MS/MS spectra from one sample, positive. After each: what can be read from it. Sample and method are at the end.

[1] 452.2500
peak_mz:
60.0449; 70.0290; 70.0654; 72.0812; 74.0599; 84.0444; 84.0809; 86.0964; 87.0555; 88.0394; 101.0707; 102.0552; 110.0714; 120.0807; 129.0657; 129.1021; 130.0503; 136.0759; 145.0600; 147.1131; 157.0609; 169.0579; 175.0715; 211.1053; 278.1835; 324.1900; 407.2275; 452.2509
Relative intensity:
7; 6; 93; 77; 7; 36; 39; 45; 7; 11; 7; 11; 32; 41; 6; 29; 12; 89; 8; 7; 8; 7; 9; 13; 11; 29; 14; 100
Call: Ion C19H35N5NaO6+, likely [M+Na]+ of C19H35N5O6; structure open. RT 1.0 min.
Peak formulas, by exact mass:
60.0449 C2H6NO+
70.0290 C3H4NO+
70.0654 C4H8N+
72.0812 C4H10N+
74.0599 C3H8NO+
84.0444 C4H6NO+
84.0809 C5H10N+
86.0964 C5H12N+
87.0555 C3H7N2O+
88.0394 C3H6NO2+
101.0707 C4H9N2O+
102.0552 C4H8NO2+
110.0714 C5H8N3+
120.0807 C8H10N+
129.0657 C5H9N2O2+
130.0503 C5H8NO3+
136.0759 C8H10NO+
145.0600 C5H9N2O3+
147.1131 C6H15N2O2+
157.0609 C6H9N2O3+
175.0715 C6H11N2O4+
211.1053 C8H16N2NaO3+
324.1900 C14H27N3NaO4+ (C5H8N2O2 lost)
407.2275 C18H32N4NaO5+ (CH3NO lost)
452.2509 C19H35N5NaO6+ (precursor)

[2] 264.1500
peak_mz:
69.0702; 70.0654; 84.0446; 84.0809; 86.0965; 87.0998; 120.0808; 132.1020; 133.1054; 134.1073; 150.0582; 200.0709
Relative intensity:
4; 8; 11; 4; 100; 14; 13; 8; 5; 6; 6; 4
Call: Low-mass fragments fit 120.0808 C8H10N+, 86.0965 C5H12N+, 70.0654 C4H8N+. Candidate ion formulas, none certain: C17H18N3+, score 0.10. RT 1.0 min.

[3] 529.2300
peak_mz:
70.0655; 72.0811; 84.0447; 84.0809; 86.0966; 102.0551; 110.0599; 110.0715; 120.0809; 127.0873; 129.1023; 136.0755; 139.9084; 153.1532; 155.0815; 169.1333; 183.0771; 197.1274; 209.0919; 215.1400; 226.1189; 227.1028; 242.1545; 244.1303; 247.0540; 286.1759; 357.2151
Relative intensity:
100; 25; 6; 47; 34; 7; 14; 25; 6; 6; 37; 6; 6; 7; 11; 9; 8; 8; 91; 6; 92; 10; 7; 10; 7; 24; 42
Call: Low-mass fragments fit 155.0815 C7H11N2O2+, 127.0873 C6H11N2O+, 120.0809 C8H10N+, 110.0715 C5H8N3+, 110.0599 C6H8NO+, 102.0551 C4H8NO2+, 86.0966 C5H12N+, 84.0809 C5H10N+, 84.0447 C4H6NO+, 72.0811 C4H10N+, 70.0655 C4H8N+. RT 1.0 min.

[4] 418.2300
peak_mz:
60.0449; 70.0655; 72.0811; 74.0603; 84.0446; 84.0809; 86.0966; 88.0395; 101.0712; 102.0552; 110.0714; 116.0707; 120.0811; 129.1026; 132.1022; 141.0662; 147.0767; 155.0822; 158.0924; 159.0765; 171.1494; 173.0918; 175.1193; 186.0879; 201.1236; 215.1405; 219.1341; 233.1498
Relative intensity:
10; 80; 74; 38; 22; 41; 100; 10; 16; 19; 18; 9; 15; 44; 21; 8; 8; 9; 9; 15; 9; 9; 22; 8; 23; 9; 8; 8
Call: Tentative composition C17H32N5O7+. Another ion of the same compound would help confirm this. RT 1.0 min.
Peak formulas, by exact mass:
60.0449 C2H6NO+
70.0655 C4H8N+
72.0811 C4H10N+
74.0603 C3H8NO+
84.0446 C4H6NO+
84.0809 C5H10N+
86.0966 C5H12N+
88.0395 C3H6NO2+
101.0712 C4H9N2O+
102.0552 C4H8NO2+
110.0714 C5H8N3+
116.0707 C5H10NO2+
120.0811 C8H10N+
132.1022 C6H14NO2+
141.0662 C6H9N2O2+
147.0767 C5H11N2O3+
155.0822 C7H11N2O2+
158.0924 C6H12N3O2+
159.0765 C6H11N2O3+
171.1494 C9H19N2O+
173.0918 C7H13N2O3+
175.1193 C6H15N4O2+
186.0879 C7H12N3O3+
201.1236 C9H17N2O3+
219.1341 C9H19N2O4+ (C8H13N3O3 lost)
233.1498 C10H21N2O4+ (C7H11N3O3 lost)

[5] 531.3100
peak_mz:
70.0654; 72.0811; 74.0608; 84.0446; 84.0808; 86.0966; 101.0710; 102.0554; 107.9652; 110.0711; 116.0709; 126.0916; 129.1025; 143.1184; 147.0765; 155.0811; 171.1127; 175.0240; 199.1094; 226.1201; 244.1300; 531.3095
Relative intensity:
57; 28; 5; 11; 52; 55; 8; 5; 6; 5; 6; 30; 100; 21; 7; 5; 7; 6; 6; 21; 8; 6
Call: Candidate ion formulas, none certain: C26H47N2O7S+, score 0.57. Assuming C26H47N2O7S+: fragment formulas: 175.0240 C6H7O6+, 171.1127 C8H15N2O2+, 155.0811 C7H11N2O2+, 147.0765 C5H11N2O3+, 143.1184 C7H15N2O+, 126.0916 C7H12NO+, 116.0709 C5H10NO2+, 102.0554 C4H8NO2+, 101.0710 C4H9N2O+, 86.0966 C5H12N+, 84.0808 C5H10N+, 84.0446 C4H6NO+, 74.0608 C3H8NO+, 72.0811 C4H10N+, 70.0654 C4H8N+. RT 1.1 min.

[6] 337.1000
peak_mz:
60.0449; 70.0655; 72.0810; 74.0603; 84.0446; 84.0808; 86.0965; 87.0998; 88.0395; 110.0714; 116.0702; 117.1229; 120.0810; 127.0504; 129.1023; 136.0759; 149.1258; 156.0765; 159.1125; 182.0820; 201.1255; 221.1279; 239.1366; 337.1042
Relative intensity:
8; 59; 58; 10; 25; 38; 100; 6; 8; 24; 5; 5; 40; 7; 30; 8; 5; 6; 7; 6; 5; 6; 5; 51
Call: Low-mass fragments fit 156.0765 C6H10N3O2+, 136.0759 C8H10NO+, 127.0504 C5H7N2O2+, 120.0810 C8H10N+, 116.0702 C5H10NO2+, 110.0714 C5H8N3+, 88.0395 C3H6NO2+, 86.0965 C5H12N+, 84.0808 C5H10N+, 84.0446 C4H6NO+, 74.0603 C3H8NO+, 72.0810 C4H10N+, 70.0655 C4H8N+, 60.0449 C2H6NO+. Candidate ion formulas, none certain: C13H18N2NaO7+, score 0.08. RT 1.1 min.

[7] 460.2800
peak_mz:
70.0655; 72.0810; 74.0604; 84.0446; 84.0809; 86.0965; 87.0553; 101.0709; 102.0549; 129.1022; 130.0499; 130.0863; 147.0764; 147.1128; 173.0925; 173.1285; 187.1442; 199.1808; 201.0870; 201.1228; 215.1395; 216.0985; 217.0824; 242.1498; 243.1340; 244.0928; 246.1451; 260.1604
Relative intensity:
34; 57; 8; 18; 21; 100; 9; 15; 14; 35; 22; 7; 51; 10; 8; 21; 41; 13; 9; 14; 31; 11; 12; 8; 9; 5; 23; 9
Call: Tentative composition C21H44NNaO6P+. The call may need more than this one scan. RT 1.1 min.

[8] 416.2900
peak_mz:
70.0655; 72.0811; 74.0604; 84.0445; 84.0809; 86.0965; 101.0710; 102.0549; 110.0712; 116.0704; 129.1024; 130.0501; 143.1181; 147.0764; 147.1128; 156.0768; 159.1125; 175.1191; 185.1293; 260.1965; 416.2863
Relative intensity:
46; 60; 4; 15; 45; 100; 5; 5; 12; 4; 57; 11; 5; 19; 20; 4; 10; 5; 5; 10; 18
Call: Low-mass fragments fit 147.1128 C6H15N2O2+, 147.0764 C5H11N2O3+, 130.0501 C5H8NO3+, 110.0712 C5H8N3+, 102.0549 C4H8NO2+, 86.0965 C5H12N+, 84.0809 C5H10N+, 84.0445 C4H6NO+, 72.0811 C4H10N+, 70.0655 C4H8N+. Candidate ion formulas, none certain: C24H38N3O3+, score 0.40. RT 1.1 min.

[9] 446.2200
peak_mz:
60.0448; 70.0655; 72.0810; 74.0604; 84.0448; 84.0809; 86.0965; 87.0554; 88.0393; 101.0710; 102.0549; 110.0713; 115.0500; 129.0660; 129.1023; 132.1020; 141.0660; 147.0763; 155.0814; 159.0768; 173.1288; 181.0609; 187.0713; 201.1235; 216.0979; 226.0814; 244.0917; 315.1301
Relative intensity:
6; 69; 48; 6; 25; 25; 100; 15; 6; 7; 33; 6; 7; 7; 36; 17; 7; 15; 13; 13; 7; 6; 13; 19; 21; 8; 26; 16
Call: Low-mass fragments fit 173.1288 C8H17N2O2+, 159.0768 C6H11N2O3+, 147.0763 C5H11N2O3+, 141.0660 C6H9N2O2+, 132.1020 C6H14NO2+, 129.0660 C5H9N2O2+, 115.0500 C4H7N2O2+, 110.0713 C5H8N3+, 102.0549 C4H8NO2+, 101.0710 C4H9N2O+, 88.0393 C3H6NO2+, 87.0554 C3H7N2O+, 86.0965 C5H12N+, 84.0809 C5H10N+, 84.0448 C4H6NO+, 74.0604 C3H8NO+, 72.0810 C4H10N+, 70.0655 C4H8N+, 60.0448 C2H6NO+. RT 1.1 min.

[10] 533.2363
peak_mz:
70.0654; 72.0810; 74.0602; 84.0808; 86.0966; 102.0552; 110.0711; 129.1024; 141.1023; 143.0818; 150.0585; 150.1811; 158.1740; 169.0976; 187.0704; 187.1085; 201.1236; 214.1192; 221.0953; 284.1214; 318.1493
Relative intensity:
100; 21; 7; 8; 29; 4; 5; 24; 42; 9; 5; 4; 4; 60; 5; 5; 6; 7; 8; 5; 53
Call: Ion C21H37N6O8S+, likely [M+H]+ of C21H36N6O8S; structure open. RT 1.1 min.
Candidates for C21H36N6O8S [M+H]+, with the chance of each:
CSCCC(NC(=O)C(C)NC(=O)C1CCCN1C(=O)C(NC(=O)C(N)CC(N)=O)C(C)O)C(=O)O (in silico), p=0.11
none of these, p=0.89
Peak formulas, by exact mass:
70.0654 C4H8N+
72.0810 C4H10N+
74.0602 C3H8NO+
84.0808 C5H10N+
86.0966 C5H12N+
102.0552 C4H8NO2+
110.0711 C5H8N3+
141.1023 C7H13N2O+
143.0818 C6H11N2O2+
150.0585 C5H12NO2S+
169.0976 C8H13N2O2+
187.1085 C8H15N2O3+
201.1236 C9H17N2O3+
214.1192 C9H16N3O3+
221.0953 C8H17N2O3S+
318.1493 C13H24N3O4S+

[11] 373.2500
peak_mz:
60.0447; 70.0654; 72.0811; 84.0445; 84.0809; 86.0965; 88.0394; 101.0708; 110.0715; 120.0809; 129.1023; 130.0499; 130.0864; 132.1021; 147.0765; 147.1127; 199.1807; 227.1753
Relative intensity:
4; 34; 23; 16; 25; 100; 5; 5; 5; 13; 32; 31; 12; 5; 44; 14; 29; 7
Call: Low-mass fragments fit 147.1127 C6H15N2O2+, 147.0765 C5H11N2O3+, 132.1021 C6H14NO2+, 130.0864 C6H12NO2+, 130.0499 C5H8NO3+, 120.0809 C8H10N+, 101.0708 C4H9N2O+, 86.0965 C5H12N+, 84.0809 C5H10N+, 84.0445 C4H6NO+, 72.0811 C4H10N+, 70.0654 C4H8N+. Candidate ion formulas, none certain: C22H33N2O3+, score 0.12. RT 1.1 min.

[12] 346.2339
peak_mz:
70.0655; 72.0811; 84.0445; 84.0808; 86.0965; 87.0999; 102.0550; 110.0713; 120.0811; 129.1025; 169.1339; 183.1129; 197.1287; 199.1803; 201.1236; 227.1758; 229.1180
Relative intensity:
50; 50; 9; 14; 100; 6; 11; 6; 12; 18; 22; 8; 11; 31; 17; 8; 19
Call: Tentatively Leu-Thr-Ile, CCC(C)C(NC(=O)C(NC(=O)C(N)CC(C)C)C(C)O)C(=O)O or a related isomer (C16H31N3O5, [M+H]+). Class: Polypeptides. RT 1.1 min.
Peak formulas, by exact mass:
70.0655 C4H8N+
72.0811 C4H10N+
84.0445 C4H6NO+
84.0808 C5H10N+
86.0965 C5H12N+
102.0550 C4H8NO2+
110.0713 C5H8N3+
120.0811 C8H10N+
169.1339 C9H17N2O+ (C7H15NO4 lost)
183.1129 C9H15N2O2+ (C7H17NO3 lost)
197.1287 C10H17N2O2+ (C6H15NO3 lost)
199.1803 C11H23N2O+ (C5H9NO4 lost)
201.1236 C9H17N2O3+ (C7H15NO2 lost)
227.1758 C12H23N2O2+ (C4H9NO3 lost)
229.1180 C10H17N2O4+ (C6H15NO lost)

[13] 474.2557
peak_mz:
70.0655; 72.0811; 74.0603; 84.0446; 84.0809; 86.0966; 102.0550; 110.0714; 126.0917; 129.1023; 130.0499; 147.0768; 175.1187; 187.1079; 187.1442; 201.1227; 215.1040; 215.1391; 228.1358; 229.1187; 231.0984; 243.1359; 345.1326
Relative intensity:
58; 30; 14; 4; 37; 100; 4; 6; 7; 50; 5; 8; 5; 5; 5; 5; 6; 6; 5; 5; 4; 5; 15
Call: Ion C20H36N5O8+, likely [M+H]+ of C20H35N5O8; structure open. RT 1.2 min.
Peak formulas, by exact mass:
70.0655 C4H8N+
72.0811 C4H10N+
74.0603 C3H8NO+
84.0446 C4H6NO+
84.0809 C5H10N+
86.0966 C5H12N+
102.0550 C4H8NO2+
110.0714 C5H8N3+
126.0917 C7H12NO+
130.0499 C5H8NO3+
147.0768 C5H11N2O3+
175.1187 C6H15N4O2+
187.1079 C8H15N2O3+
187.1442 C9H19N2O2+
201.1227 C9H17N2O3+
215.1391 C10H19N2O3+
229.1187 C10H17N2O4+
231.0984 C9H15N2O5+
345.1326 C17H19N3O5+•

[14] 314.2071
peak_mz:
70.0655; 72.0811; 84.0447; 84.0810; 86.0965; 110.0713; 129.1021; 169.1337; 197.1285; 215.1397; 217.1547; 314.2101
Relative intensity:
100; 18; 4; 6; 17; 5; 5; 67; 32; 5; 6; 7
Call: Tentatively Pro-Val-Val, CC(C)C(NC(=O)C(NC(=O)C1CCCN1)C(C)C)C(=O)O or a related isomer (C15H27N3O4, [M+H]+). RT 1.2 min.
Candidates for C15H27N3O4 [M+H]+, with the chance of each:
Pro-Val-Val, CC(C)C(NC(=O)C(NC(=O)C1CCCN1)C(C)C)C(=O)O, p=0.62
none of these, p=0.38
Peak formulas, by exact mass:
70.0655 C4H8N+
72.0811 C4H10N+
84.0447 C4H6NO+
84.0810 C5H10N+
86.0965 C5H12N+
110.0713 C5H8N3+
169.1337 C9H17N2O+ (C6H11NO3 lost)
197.1285 C10H17N2O2+ (C5H11NO2 lost)
215.1397 C10H19N2O3+ (C5H9NO lost)
217.1547 C10H21N2O3+ (C5H7NO lost)
314.2101 C15H28N3O4+ (precursor)

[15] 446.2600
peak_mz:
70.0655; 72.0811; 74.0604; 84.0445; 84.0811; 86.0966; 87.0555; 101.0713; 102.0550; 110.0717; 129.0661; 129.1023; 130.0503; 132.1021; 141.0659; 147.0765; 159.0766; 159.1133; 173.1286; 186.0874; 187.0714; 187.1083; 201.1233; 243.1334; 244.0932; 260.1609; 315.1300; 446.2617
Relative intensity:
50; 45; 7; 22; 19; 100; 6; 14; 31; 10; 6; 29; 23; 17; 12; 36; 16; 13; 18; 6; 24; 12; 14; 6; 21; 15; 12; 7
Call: Ion C19H36N5O7+, likely [M+H]+ of C19H35N5O7; structure open. A better scan would help confirm this. RT 1.2 min.
Candidates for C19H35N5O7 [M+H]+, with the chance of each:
CC(C)CC(NC(=O)C(CO)NC(=O)C(CCC(N)=O)NC(=O)C(N)C(C)C)C(=O)O (in silico), p=0.09
CCC(C)C(NC(=O)C(CO)NC(=O)C(CCC(N)=O)NC(=O)C(N)C(C)C)C(=O)O (in silico), p=0.05
none of these, p=0.86
Peak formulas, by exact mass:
70.0655 C4H8N+
72.0811 C4H10N+
74.0604 C3H8NO+
84.0445 C4H6NO+
84.0811 C5H10N+
86.0966 C5H12N+
87.0555 C3H7N2O+
101.0713 C4H9N2O+
102.0550 C4H8NO2+
110.0717 C5H8N3+
129.0661 C5H9N2O2+
130.0503 C5H8NO3+
132.1021 C6H14NO2+
141.0659 C6H9N2O2+
147.0765 C5H11N2O3+
159.0766 C6H11N2O3+
159.1133 C7H15N2O2+
173.1286 C8H17N2O2+
186.0874 C7H12N3O3+
187.0714 C7H11N2O4+
187.1083 C8H15N2O3+
201.1233 C9H17N2O3+
243.1334 C11H19N2O4+
244.0932 C9H14N3O5+
260.1609 C11H22N3O4+ (C8H14N2O3 lost)
315.1300 C12H19N4O6+ (C7H17NO lost)
446.2617 C19H36N5O7+ (precursor)

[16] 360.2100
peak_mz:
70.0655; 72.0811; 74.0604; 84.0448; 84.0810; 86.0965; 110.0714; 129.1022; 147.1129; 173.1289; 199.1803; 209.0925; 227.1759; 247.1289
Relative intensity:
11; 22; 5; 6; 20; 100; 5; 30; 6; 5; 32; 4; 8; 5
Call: Low-mass fragments fit 147.1129 C6H15N2O2+, 110.0714 C5H8N3+, 86.0965 C5H12N+, 84.0810 C5H10N+, 84.0448 C4H6NO+, 74.0604 C3H8NO+, 72.0811 C4H10N+, 70.0655 C4H8N+. Candidate ion formulas, none certain: C20H30N3OS+, score 0.24. RT 1.2 min.

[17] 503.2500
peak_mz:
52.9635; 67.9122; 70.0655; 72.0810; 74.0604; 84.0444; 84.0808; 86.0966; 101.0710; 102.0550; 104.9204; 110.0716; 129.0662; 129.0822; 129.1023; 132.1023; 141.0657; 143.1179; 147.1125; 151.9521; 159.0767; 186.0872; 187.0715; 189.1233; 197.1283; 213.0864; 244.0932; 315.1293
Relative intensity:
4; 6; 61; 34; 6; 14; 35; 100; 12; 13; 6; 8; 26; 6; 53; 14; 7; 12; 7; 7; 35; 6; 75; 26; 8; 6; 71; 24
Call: Low-mass fragments fit 159.0767 C6H11N2O3+, 147.1125 C6H15N2O2+, 143.1179 C7H15N2O+, 141.0657 C6H9N2O2+, 132.1023 C6H14NO2+, 129.0662 C5H9N2O2+, 110.0716 C5H8N3+, 102.0550 C4H8NO2+, 101.0710 C4H9N2O+, 86.0966 C5H12N+, 84.0808 C5H10N+, 84.0444 C4H6NO+, 74.0604 C3H8NO+, 72.0810 C4H10N+, 70.0655 C4H8N+. Candidate ion formulas, none certain: C25H35N4O7+, score 0.17. RT 1.2 min.

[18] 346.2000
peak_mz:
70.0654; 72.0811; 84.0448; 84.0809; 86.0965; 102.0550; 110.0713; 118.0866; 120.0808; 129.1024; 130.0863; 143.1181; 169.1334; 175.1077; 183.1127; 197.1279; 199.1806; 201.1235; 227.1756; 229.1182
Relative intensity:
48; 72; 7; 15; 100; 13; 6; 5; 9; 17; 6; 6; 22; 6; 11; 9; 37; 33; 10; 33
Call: Low-mass fragments fit 143.1181 C7H15N2O+, 130.0863 C6H12NO2+, 120.0808 C8H10N+, 118.0866 C5H12NO2+, 110.0713 C5H8N3+, 102.0550 C4H8NO2+, 86.0965 C5H12N+, 84.0809 C5H10N+, 84.0448 C4H6NO+, 72.0811 C4H10N+, 70.0654 C4H8N+. RT 1.2 min.

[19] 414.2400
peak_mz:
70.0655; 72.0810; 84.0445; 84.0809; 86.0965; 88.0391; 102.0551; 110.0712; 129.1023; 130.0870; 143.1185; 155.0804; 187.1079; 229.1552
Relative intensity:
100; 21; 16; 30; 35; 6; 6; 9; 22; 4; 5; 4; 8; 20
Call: Low-mass fragments fit 143.1185 C7H15N2O+, 110.0712 C5H8N3+, 102.0551 C4H8NO2+, 88.0391 C3H6NO2+, 86.0965 C5H12N+, 84.0809 C5H10N+, 84.0445 C4H6NO+, 72.0810 C4H10N+, 70.0655 C4H8N+. Candidate ion formulas, none certain: C23H32N3O4+, score 0.09. RT 1.3 min.

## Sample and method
Source: Mus musculus
Acquired on: Q Exactive
Preparation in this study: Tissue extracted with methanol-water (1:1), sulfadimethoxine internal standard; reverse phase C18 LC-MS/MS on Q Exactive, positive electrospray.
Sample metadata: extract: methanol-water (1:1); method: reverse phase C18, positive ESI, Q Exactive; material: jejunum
Data set: ABX 3D Mouse Plates 1-16
Repository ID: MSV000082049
